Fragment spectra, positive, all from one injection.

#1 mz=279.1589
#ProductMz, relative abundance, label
149.0234, 100.0, C8H5O3+
262.1793, 4.2, 
128.9535, 3.1, 
Ion C16H23O4+, likely [M+H]+ of C16H22O4; structure open. Class: Benzene and substituted derivatives. RT = 770 s.
Chance of each structure for C16H22O4 [M+H]+: Dibutyl phthalate, CCCCOC(=O)c1ccccc1C(=O)OCCCC (30%); Diisobutyl phthalate, CC(C)COC(=O)c1ccccc1C(=O)OCC(C)C (11%); MEHP, CCCCC(CC)COC(=O)c1ccccc1C(=O)O (7%); Octyl hydrogen phthalate, CCCCCCCCOC(=O)c1ccccc1C(=O)O (5%); not listed (47%)

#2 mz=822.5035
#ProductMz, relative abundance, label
604.3137, 100.0, C36H43N3NaO4+
586.3130, 96.9, C34H45NNaO6+
766.4592, 37.5, 
822.5118, 35.4, C48H69N3NaO7+ (precursor)
386.2380, 31.5, 
368.1300, 30.4, 
325.1747, 11.0, 
804.6652, 8.6, 
588.4433, 8.4, 
765.5605, 5.9, 
382.2382, 5.8, C24H32NO3+
601.3783, 4.7, C39H50N2NaO2+
370.2266, 3.8, 
741.1761, 3.8, 
738.2535, 3.3, 
735.4680, 3.2, 
737.1684, 3.1, 
Ion C48H69N3NaO7+, likely [M+Na]+ of C48H69N3O7; structure open. A better scan would help confirm this. RT = 817 s.
Chance of each structure for C48H69N3O7 [M+Na]+: CC(C)(C)c1cc(Cn2c(=O)n(Cc3cc(C(C)(C)C)c(O)c(C(C)(C)C)c3)c(=O)n(Cc3cc(C(C)(C)C)c(O)c(C(C)(C)CO)c3)c2=O)cc(C(C)(C)C)c1O (in silico) (5%); CC(C)(C)c1cc(Cn2c(=O)n(Cc3cc(C(C)(C)C)c(O)c(C(C)(C)C)c3)c(=O)n(C(O)c3cc(C(C)(C)C)c(O)c(C(C)(C)C)c3)c2=O)cc(C(C)(C)C)c1O (in silico) (3%); CC(C)(C)c1cc(Cn2c(=O)n(Cc3cc(C(C)(C)C)c(O)c(C(C)(C)C)c3)c(=O)n(Cc3cc(C(C)(C)C)c(O)c(C(C)(C)C)c3O)c2=O)cc(C(C)(C)C)c1O (in silico) (3%); not listed (89%)

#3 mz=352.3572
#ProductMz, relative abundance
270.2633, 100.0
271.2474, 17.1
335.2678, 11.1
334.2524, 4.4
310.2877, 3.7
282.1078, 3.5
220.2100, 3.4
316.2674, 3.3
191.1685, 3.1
The ion is C23H46NO+. A better scan would help confirm this. Some main peaks are unassigned, so the spectrum may be mixed. RT = 823 s

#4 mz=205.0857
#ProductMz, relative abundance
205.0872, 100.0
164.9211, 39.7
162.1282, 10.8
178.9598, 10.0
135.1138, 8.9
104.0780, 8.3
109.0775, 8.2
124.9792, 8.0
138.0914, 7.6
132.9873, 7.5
Unknown. RT = 940 s

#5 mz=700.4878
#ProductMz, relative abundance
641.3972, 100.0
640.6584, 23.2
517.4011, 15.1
The ion is C36H72NNaO8P+. A better scan would help confirm this. RT = 951 s

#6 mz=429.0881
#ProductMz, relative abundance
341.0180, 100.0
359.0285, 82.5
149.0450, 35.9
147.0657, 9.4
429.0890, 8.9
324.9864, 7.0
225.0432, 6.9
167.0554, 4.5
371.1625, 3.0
Reads as siloxane background ion. RT = 981 s

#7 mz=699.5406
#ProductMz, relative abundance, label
516.4745, 100.0, C32H63NNaO2+
640.4671, 75.8, C34H68NNaO6P+ (loss of C3H9N)
146.9819, 31.9, C2H5NaO4P+
494.4932, 8.2, C32H64NO2+
699.5410, 7.6, C37H77N2NaO6P+ (precursor)
Ion C37H77N2NaO6P+, likely [M+Na]+ of C37H77N2O6P; structure open. RT = 1000 s

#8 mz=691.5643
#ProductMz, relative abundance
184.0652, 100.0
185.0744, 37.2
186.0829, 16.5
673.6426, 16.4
Ion formula probably C38H78N2O6P+. The selected precursor is its M+2 isotope peak. RT = 1022 s

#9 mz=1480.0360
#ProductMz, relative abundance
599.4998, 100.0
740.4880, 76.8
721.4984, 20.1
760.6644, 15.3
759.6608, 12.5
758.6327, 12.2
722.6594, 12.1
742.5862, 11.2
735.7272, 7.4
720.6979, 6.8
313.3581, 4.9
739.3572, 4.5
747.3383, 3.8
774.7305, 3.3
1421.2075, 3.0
The ion is C82H149N2O16P2+. This ion alone may not settle the call. Some main peaks are unassigned, so the spectrum may be mixed. RT = 1145 s

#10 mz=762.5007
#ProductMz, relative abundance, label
719.5004, 100.0, C40H73NaO7P+ (loss of HNCO)
621.5353, 97.6, C39H74O3P+
577.5651, 16.0, 
639.5402, 6.5, 
Ion C41H74NNaO8P+, likely [M+Na]+ of C41H74NO8P; structure open. Class: Glycerophospholipids. A better scan would help confirm this. RT = 1148 s

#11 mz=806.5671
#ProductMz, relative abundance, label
623.5010, 100.0, 
747.4932, 58.4, C41H73NaO8P+ (loss of C3H9N)
146.9819, 46.0, C2H5NaO4P+
806.5674, 35.0, C44H82NNaO8P+ (precursor)
601.5190, 23.3, 
Probably PC 36:3, C44H82NO8P, as [M+Na]+. RT = 1164 s

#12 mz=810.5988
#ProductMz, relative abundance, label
184.0005, 100.0, C3H7NO6P+
554.2354, 8.1, 
751.4576, 6.9, 
750.4835, 3.7, 
Probably PC 38:4, C46H84NO8P, as [M+H]+. RT = 1190 s

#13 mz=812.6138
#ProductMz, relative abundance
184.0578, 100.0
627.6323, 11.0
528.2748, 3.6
Ion formula probably C46H87NO8P+. RT = 1258 s

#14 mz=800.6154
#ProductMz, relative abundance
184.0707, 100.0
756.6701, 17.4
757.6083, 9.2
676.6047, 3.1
Ion formula probably C45H87NO8P+. RT = 1286 s

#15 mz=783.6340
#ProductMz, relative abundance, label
724.5615, 100.0, C40H80NNaO6P+ (loss of C3H9N)
600.5691, 55.7, 
783.6363, 26.5, C43H89N2NaO6P+ (precursor)
146.9819, 12.4, C2H5NaO4P+
A weak lead: SM 38:0;O2, C43H89N2O6P, [M+Na]+. This ion alone may not settle the call. RT = 1347 s

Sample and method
Sample origin: Homo sapiens
Acquired on: LTQ Orbitrap Velos
Time: 24 h post infection
Material: cultured cells (lipid extract)
Treatment: Zika virus infection
Strain: Huh7 cell line
Method: positive ion mode lipidomics, LC-MS/MS
Title: A global lipid map defines a network essential for Zika virus replication
